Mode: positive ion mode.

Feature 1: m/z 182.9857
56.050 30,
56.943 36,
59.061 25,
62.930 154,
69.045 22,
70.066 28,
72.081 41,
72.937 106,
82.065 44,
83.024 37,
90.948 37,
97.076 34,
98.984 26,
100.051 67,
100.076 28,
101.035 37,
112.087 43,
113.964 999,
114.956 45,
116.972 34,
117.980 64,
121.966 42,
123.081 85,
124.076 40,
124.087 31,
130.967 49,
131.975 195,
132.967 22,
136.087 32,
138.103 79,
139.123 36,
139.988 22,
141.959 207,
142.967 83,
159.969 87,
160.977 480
Reads as inorganic or metal-containing ion. It comes off at 7.2 min.

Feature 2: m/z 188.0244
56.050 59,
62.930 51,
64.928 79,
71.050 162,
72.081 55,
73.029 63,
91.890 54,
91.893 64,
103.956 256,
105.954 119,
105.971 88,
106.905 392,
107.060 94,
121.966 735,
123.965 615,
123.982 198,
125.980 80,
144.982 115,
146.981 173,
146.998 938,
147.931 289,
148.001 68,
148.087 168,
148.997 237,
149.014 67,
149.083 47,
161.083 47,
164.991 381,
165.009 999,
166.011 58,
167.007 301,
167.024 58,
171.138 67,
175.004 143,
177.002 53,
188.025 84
Likely iron adduct ion: FeC5H12N2O2+. It comes off at 7.2 min.

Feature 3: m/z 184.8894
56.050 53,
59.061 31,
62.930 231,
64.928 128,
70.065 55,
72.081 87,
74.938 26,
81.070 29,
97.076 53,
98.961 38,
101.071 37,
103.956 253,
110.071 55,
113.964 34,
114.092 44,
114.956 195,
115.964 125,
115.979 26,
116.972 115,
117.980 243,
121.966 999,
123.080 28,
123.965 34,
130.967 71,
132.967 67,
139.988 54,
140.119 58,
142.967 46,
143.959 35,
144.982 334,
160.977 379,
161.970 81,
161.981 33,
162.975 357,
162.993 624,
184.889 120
Reads as inorganic or metal-containing ion. It comes off at 7.2 min.

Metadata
Mass spectrometer: Q Exactive
Run type: blank
Method: C18 positive mode DDA Q Exactive
Title: Maternal Infant Mouse Antibiotics
